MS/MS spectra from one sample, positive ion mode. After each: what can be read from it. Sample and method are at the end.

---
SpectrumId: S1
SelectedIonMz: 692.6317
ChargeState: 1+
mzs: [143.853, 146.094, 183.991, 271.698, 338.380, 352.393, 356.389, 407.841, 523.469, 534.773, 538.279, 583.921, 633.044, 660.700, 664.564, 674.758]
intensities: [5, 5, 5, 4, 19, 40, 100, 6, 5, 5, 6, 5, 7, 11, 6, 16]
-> Tentative formulas, best first: C47H82NO2+, score 0.48. Elutes at 73.0 min.

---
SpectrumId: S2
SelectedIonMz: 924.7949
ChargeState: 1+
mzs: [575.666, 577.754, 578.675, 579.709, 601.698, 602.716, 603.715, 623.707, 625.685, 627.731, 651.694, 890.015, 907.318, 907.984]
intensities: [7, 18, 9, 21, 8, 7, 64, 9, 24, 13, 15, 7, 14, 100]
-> Best ion formula, uncertain: C59H106NO6+. Elutes at 72.8 min.

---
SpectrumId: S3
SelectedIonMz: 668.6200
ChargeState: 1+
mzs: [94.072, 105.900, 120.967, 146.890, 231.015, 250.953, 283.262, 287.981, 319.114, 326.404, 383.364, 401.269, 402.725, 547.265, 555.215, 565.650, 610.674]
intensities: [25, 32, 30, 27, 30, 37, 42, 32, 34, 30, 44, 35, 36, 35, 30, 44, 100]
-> Best ion formula, uncertain: C41H82NO5+. This scan alone may not settle the call. Elutes at 72.5 min.

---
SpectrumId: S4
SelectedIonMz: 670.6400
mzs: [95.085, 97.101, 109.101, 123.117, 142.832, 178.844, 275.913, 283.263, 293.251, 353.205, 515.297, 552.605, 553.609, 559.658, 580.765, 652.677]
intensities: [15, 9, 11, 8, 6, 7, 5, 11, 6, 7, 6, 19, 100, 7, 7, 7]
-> Fragments with one fitting formula: 123.117 C9H15+, 109.101 C8H13+, 97.101 C7H13+, 95.085 C7H11+. Elutes at 73.2 min.

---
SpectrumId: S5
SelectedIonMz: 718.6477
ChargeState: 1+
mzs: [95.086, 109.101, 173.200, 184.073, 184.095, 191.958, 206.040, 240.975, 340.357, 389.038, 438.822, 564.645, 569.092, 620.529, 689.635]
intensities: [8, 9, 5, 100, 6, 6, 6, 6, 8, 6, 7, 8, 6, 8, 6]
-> Fragments with one fitting formula: 173.200 C10H25N2+, 109.101 C8H13+, 95.086 C7H11+. Elutes at 72.7 min.

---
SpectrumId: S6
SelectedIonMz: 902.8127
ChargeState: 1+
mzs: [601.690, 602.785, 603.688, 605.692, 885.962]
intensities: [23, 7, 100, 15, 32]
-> Ion formula C57H108NO6+; adduct and structure open. Elutes at 73.3 min.

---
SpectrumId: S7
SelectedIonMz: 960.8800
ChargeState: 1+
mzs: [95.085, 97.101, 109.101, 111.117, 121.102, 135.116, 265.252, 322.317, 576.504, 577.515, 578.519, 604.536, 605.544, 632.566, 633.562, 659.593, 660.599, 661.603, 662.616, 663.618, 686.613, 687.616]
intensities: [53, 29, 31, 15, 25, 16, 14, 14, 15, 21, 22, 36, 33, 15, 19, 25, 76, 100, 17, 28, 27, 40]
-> Best ion formula, uncertain: C61H116NO6+. The selected precursor is its M+2 isotope peak. Elutes at 72.7 min.

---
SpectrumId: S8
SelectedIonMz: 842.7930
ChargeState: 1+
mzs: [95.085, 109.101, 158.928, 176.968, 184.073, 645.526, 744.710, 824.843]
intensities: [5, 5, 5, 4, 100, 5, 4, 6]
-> Fragments with one fitting formula: 109.101 C8H13+, 95.085 C7H11+. Elutes at 72.6 min.

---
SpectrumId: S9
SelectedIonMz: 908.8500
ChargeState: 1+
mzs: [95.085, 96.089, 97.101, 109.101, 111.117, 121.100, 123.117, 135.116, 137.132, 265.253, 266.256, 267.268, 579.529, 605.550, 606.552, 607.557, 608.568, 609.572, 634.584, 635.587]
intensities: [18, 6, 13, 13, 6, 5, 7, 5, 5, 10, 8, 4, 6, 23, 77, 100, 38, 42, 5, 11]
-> Fragments with one fitting formula: 135.116 C10H15+, 123.117 C9H15+, 111.117 C8H15+, 109.101 C8H13+, 97.101 C7H13+, 95.085 C7H11+. Elutes at 72.6 min.

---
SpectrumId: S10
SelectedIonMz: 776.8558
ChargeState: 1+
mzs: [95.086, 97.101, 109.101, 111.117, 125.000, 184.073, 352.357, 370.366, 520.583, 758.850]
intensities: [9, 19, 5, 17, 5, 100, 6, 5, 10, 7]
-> Fragments with one fitting formula: 111.117 C8H15+, 109.101 C8H13+, 97.101 C7H13+, 95.086 C7H11+. Elutes at 72.9 min.

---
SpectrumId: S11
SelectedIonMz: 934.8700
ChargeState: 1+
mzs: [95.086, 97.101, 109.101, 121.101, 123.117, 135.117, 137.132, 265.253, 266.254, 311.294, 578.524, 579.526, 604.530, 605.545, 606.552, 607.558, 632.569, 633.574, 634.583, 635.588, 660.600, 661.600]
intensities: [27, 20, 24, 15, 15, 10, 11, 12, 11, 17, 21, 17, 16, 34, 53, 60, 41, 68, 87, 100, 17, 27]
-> Best ion formula, uncertain: C59H114NO6+. The selected precursor is its M+2 isotope peak. Elutes at 72.7 min.

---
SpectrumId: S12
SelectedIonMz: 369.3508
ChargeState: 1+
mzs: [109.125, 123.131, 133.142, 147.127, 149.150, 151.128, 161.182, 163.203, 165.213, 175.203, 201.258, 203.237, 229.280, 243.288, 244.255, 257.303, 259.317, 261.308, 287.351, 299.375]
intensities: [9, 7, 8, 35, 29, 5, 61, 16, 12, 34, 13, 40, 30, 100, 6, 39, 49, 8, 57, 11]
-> Ion formula C27H45+; adduct and structure open. This scan alone may not settle the call. Some main peaks are unassigned, so the spectrum may be mixed. Elutes at 72.6 min.

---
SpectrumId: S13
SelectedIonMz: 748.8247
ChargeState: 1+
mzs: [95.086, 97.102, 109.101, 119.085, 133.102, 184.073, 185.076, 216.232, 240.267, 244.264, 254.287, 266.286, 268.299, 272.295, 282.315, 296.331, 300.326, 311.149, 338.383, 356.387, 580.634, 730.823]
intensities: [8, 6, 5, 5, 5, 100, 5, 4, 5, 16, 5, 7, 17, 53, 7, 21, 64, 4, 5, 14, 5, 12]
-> Fragments with one fitting formula: 97.102 C7H13+, 95.086 C7H11+. Elutes at 73.2 min.

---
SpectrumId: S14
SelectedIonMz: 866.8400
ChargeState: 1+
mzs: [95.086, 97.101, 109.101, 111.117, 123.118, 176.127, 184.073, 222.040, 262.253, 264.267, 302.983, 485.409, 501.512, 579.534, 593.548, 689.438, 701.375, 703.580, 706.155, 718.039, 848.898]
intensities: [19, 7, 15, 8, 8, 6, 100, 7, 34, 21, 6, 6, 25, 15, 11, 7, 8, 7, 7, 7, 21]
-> Fragments with one fitting formula: 123.118 C9H15+, 111.117 C8H15+, 109.101 C8H13+, 97.101 C7H13+, 95.086 C7H11+. Elutes at 73.2 min.

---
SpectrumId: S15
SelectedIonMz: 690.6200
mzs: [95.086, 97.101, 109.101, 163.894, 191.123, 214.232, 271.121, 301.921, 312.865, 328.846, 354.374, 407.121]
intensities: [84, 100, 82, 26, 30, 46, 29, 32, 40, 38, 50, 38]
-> Best ion formula, uncertain: C47H80NO2+. This scan alone may not settle the call. Elutes at 73.0 min.
Annotated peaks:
- 354.374 C23H48NO+
- 109.101 C8H13+
- 97.101 C7H13+
- 95.086 C7H11+

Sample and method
Sample origin: Mus musculus; MERS coronavirus
Instrument: LTQ Orbitrap Velos
Study design: Lipidomics of lungs from hDPP4 transgenic mice infected with mouse-adapted icMERS-CoV at two doses, compared with mock-infected controls, sampled on days 2, 4 and 7. The study is part of a multi-omics compendium of host responses to viral infection.
Material: lung
Dose: 5x10^6 pfu
Treatment: icMERS-CoV MA1 infection, 5x10^6 pfu
Strain: C57BL/6J-hDPP4
Time: day 4
Method: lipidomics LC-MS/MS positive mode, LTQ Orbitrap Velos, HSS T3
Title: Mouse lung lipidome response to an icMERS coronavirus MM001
